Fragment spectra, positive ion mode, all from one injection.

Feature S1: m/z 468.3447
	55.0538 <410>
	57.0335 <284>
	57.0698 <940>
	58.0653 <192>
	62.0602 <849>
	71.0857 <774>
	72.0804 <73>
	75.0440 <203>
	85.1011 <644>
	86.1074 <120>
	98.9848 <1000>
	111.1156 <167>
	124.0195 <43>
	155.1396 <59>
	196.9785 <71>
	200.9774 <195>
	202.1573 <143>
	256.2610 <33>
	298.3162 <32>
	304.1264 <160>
Best ion formula, uncertain: C23H51NO6P+. Confidence 0.75. Retention time: 4.5 min.
Fragment ions: 55.0538: C4H7+ | 57.0335: C3H5O+ | 57.0698: C4H9+ | 58.0653: C3H8N+ | 62.0602: C2H8NO+ | 71.0857: C5H11+ | 72.0804: C4H10N+ | 75.0440: C3H7O2+ | 85.1011: C6H13+ | 98.9848: H4O4P+

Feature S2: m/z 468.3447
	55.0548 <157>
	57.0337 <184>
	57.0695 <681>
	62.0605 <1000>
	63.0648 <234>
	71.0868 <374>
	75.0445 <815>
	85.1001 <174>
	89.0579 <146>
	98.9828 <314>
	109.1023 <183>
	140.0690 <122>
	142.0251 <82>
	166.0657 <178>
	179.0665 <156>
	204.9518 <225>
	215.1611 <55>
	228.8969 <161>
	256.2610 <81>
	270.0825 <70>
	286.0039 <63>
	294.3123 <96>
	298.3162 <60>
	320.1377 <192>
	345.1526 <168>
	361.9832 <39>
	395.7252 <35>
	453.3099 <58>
Ion C23H51NO6P+, likely [M+H]+ of C23H50NO6P; structure open. Confidence 0.81. Retention time: 4.6 min.
Fragment ions: 55.0548: C4H7+ | 57.0337: C3H5O+ | 57.0695: C4H9+ | 62.0605: C2H8NO+ | 75.0445: C3H7O2+

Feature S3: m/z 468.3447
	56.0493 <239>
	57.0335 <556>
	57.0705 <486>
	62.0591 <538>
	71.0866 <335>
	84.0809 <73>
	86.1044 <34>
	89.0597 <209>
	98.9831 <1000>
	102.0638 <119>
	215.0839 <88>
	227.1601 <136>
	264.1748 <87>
Best ion formula, uncertain: C23H51NO6P+. Confidence 0.64. Retention time: 4.6 min.
Fragment ions: 56.0493: C3H6N+ | 57.0335: C3H5O+ | 57.0705: C4H9+ | 62.0591: C2H8NO+ | 84.0809: C5H10N+ | 215.0839: C10H16O3P+

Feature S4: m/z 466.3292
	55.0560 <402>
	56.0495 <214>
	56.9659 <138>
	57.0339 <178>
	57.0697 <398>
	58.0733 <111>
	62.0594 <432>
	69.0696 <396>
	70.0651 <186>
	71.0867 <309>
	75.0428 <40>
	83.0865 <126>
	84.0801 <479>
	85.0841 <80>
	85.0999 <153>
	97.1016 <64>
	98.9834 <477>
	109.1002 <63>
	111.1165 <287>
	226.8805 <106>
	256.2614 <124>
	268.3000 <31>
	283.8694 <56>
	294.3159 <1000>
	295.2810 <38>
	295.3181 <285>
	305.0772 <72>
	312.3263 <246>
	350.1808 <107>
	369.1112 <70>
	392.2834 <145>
Tentatively the lipid LPE O-18:1 (C23H48NO6P, [M+H]+). Confidence 0.57. Retention time: 4.7 min.
Fragment ions: 56.0495: C3H6N+ | 57.0339: C3H5O+ | 57.0697: C4H9+ | 62.0594: C2H8NO+ | 69.0696: C5H9+ | 70.0651: C4H8N+ | 84.0801: C5H10N+ | 97.1016: C7H13+ | 98.9834: H4O4P+ | 109.1002: C8H13+ | 111.1165: C8H15+ | 294.3159: C20H40N+ | 312.3263: C20H42NO+

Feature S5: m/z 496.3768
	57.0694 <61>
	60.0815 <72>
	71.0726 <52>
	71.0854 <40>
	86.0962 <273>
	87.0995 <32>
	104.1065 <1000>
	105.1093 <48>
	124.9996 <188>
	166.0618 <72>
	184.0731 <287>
Tentatively the lipid LPC O-17:0 (C25H54NO6P, [M+H]+). Confidence 0.67. Retention time: 4.2 min.
Fragment ions: 57.0694: C4H9+ | 60.0815: C3H10N+ | 71.0854: C5H11+ | 86.0962: C5H12N+ | 104.1065: C5H14NO+ | 124.9996: C2H6O4P+ | 166.0618: C5H13NO3P+ | 184.0731: C5H15NO4P+

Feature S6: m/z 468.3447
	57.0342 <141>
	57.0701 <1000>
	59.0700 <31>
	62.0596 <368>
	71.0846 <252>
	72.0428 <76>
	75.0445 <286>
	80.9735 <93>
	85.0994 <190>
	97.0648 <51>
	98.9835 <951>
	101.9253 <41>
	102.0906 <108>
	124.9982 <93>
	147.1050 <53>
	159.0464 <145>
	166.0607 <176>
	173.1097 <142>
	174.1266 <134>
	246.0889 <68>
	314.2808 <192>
Best ion formula, uncertain: C23H51NO6P+. Confidence 0.69. Retention time: 4.6 min.
Fragment ions: 57.0342: C3H5O+ | 57.0701: C4H9+ | 62.0596: C2H8NO+ | 71.0846: C5H11+ | 75.0445: C3H7O2+ | 80.9735: H2O3P+ | 97.0648: C6H9O+ | 98.9835: H4O4P+ | 102.0906: C5H12NO+ | 174.1266: C12H16N+

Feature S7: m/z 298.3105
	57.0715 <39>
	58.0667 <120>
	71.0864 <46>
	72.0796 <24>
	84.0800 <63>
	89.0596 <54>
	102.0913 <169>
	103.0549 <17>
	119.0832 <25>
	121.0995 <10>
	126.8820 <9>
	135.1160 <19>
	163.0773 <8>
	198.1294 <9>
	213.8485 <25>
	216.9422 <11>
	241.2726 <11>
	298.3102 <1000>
The ion is C19H40NO+. This scan alone may not settle the call. Confidence 0.98. Retention time: 4.3 min.
Fragment ions: 71.0864: C5H11+ | 84.0800: C5H10N+ | 102.0913: C5H12NO+ | 135.1160: C10H15+ | 298.3102: precursor

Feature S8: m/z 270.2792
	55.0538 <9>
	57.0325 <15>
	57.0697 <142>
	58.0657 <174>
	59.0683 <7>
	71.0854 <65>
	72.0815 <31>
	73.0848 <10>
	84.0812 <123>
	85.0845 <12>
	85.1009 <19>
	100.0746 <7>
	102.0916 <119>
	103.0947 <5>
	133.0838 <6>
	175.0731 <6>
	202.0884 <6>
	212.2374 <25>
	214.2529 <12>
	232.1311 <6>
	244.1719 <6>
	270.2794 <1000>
Ion C17H36NO+, likely [M]+ of C17H36NO; structure open. Confidence 0.89. Retention time: 4.7 min.
Structure candidates for C17H36NO [M]+, most likely first: dodecyl-[(E)-3-hydroxyprop-1-enyl]-dimethylazanium, CCCCCCCCCCCC[N+](C)(C)C=CCO (0.27) | dodecyl-dimethyl-(oxiran-2-ylmethyl)azanium, CCCCCCCCCCCC[N+](C)(C)CC1CO1 (0.10) | dodecyl-dimethyl-(2-oxopropyl)azanium, CCCCCCCCCCCC[N+](C)(C)CC(C)=O (0.04) | something else (0.59)
Fragment ions: 55.0538: C4H7+ | 57.0325: C3H5O+ | 57.0697: C4H9+ | 58.0657: C3H8N+ | 71.0854: C5H11+ | 72.0815: C4H10N+ | 84.0812: C5H10N+ | 85.1009: C6H13+ | 102.0916: C5H12NO+ | 212.2374: C14H30N+ | 214.2529: C14H32N+ | 270.2794: precursor

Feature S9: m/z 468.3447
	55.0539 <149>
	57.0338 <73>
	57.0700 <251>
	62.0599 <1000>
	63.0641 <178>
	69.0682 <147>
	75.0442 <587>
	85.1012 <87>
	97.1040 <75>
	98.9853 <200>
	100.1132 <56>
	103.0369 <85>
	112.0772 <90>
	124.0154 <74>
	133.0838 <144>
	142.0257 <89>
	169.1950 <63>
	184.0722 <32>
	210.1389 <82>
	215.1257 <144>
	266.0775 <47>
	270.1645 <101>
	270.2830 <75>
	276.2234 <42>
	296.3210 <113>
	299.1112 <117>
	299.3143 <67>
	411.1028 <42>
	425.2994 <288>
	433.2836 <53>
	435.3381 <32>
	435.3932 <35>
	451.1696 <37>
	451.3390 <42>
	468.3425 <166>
Best ion formula, uncertain: C23H51NO6P+. Confidence 0.87. Retention time: 4.7 min.
Fragment ions: 55.0539: C4H7+ | 57.0338: C3H5O+ | 57.0700: C4H9+ | 62.0599: C2H8NO+ | 75.0442: C3H7O2+ | 85.1012: C6H13+ | 124.0154: C2H7NO3P+ | 142.0257: C2H9NO4P+ | 169.1950: C12H25+ | 468.3425: precursor

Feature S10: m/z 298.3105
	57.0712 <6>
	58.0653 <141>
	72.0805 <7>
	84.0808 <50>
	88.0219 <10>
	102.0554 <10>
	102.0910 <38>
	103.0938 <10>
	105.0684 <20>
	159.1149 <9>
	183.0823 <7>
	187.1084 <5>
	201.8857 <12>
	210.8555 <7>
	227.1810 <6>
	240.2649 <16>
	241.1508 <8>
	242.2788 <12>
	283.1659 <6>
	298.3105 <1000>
The ion is C19H40NO+. This scan alone may not settle the call. Confidence 0.97. Retention time: 4.5 min.
Structure candidates for C19H40NO [M]+, most likely first: dimethyl-(oxiran-2-ylmethyl)-tetradecylazanium, CCCCCCCCCCCCCC[N+](C)(C)CC1CO1 (0.12) | something else (0.88)
Fragment ions: 58.0653: C3H8N+ | 72.0805: C4H10N+ | 84.0808: C5H10N+ | 102.0910: C5H12NO+ | 298.3105: precursor

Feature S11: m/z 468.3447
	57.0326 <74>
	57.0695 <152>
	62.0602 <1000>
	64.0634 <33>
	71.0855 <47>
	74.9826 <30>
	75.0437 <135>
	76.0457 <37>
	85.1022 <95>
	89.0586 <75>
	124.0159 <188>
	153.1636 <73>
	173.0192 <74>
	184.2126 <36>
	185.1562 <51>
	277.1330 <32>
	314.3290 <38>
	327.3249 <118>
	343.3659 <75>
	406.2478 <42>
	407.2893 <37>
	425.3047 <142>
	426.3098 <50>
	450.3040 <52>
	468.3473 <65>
Tentatively the lipid LPE O-18:0 (C23H50NO6P, [M+H]+). Confidence 0.66. Retention time: 4.6 min.
Fragment ions: 57.0326: C3H5O+ | 57.0695: C4H9+ | 62.0602: C2H8NO+ | 71.0855: C5H11+ | 75.0437: C3H7O2+ | 124.0159: C2H7NO3P+ | 153.1636: C11H21+ | 327.3249: C21H43O2+ | 425.3047: C21H46O6P+ | 468.3473: precursor

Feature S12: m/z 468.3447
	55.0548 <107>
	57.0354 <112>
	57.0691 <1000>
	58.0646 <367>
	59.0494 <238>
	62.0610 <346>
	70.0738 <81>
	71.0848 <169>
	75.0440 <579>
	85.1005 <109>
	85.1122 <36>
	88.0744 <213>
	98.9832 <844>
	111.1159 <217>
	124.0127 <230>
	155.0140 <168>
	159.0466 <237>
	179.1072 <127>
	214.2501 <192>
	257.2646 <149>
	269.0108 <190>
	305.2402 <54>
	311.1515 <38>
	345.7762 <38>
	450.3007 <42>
Best ion formula, uncertain: C23H51NO6P+. Confidence 0.59. Retention time: 4.6 min.
Fragment ions: 55.0548: C4H7+ | 57.0691: C4H9+ | 58.0646: C3H8N+ | 59.0494: C3H7O+ | 71.0848: C5H11+ | 75.0440: C3H7O2+ | 85.1005: C6H13+ | 98.9832: H4O4P+ | 111.1159: C8H15+ | 179.1072: C11H15O2+

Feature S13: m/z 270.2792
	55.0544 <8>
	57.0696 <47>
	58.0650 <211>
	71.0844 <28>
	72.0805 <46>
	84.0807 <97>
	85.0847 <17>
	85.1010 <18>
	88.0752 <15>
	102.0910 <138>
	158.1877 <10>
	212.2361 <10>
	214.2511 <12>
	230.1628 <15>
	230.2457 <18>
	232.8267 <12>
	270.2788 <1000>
Ion C17H36NO+, likely [M]+ of C17H36NO; structure open. Confidence 0.88. Retention time: 4.4 min.
Structure candidates for C17H36NO [M]+, most likely first: dodecyl-[(E)-3-hydroxyprop-1-enyl]-dimethylazanium, CCCCCCCCCCCC[N+](C)(C)C=CCO (0.27) | dodecyl-dimethyl-(oxiran-2-ylmethyl)azanium, CCCCCCCCCCCC[N+](C)(C)CC1CO1 (0.10) | dodecyl-dimethyl-(2-oxopropyl)azanium, CCCCCCCCCCCC[N+](C)(C)CC(C)=O (0.04) | something else (0.59)
Fragment ions: 57.0696: C4H9+ | 58.0650: C3H8N+ | 72.0805: C4H10N+ | 84.0807: C5H10N+ | 85.1010: C6H13+ | 88.0752: C4H10NO+ | 102.0910: C5H12NO+ | 212.2361: C14H30N+ | 270.2788: precursor

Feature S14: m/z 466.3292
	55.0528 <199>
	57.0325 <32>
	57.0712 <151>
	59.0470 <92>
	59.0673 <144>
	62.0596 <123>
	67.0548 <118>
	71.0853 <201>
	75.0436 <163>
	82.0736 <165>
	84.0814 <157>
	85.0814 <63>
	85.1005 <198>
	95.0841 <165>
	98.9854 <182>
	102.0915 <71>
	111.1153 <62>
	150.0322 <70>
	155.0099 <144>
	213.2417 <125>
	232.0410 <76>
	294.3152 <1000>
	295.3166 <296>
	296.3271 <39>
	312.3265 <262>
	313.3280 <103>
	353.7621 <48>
Probably LPE O-18:1, C23H48NO6P, as [M+H]+. Confidence 0.74. Retention time: 4.7 min.
Fragment ions: 62.0596: C2H8NO+ | 67.0548: C5H7+ | 71.0853: C5H11+ | 75.0436: C3H7O2+ | 84.0814: C5H10N+ | 85.1005: C6H13+ | 102.0915: C5H12NO+ | 150.0322: C4H9NO3P+ | 155.0099: C3H8O5P+ | 294.3152: C20H40N+ | 312.3265: C20H42NO+

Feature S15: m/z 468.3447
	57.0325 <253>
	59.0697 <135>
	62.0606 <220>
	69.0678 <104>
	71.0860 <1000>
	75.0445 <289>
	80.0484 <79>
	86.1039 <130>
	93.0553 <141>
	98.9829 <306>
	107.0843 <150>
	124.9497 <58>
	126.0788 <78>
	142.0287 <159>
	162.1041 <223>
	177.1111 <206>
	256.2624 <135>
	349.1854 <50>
Best ion formula, uncertain: C23H51NO6P+. Confidence 0.71. Retention time: 4.7 min.
Fragment ions: 57.0325: C3H5O+ | 62.0606: C2H8NO+ | 71.0860: C5H11+ | 75.0445: C3H7O2+ | 93.0553: C3H9O3+ | 256.2624: C16H34NO+

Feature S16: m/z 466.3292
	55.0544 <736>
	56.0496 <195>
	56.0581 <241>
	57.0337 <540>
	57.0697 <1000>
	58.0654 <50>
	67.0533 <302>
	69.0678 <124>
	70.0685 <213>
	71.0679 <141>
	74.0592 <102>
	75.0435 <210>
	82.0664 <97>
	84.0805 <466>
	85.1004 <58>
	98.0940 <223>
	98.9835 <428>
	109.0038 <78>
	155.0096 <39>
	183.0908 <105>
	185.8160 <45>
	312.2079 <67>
Best ion formula, uncertain: C23H49NO6P+. Confidence 0.69. Retention time: 4.7 min.
Fragment ions: 55.0544: C4H7+ | 56.0496: C3H6N+ | 57.0337: C3H5O+ | 57.0697: C4H9+ | 67.0533: C5H7+ | 74.0592: C3H8NO+ | 75.0435: C3H7O2+ | 84.0805: C5H10N+ | 85.1004: C6H13+ | 98.9835: H4O4P+

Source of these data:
Sample origin: Tunicata
MS platform: 6545 Q-TOF LC/MS
Preparation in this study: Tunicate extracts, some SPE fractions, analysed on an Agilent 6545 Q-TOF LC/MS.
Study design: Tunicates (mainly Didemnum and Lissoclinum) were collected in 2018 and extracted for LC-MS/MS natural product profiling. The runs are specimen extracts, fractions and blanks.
Method: Agilent 6545 Q-TOF LC/MS
Material: tunicate
Project: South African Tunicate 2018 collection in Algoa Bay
Keywords: tunicate, Didemnum, lissoclinum, Proteobacteria, Natural Product, South African
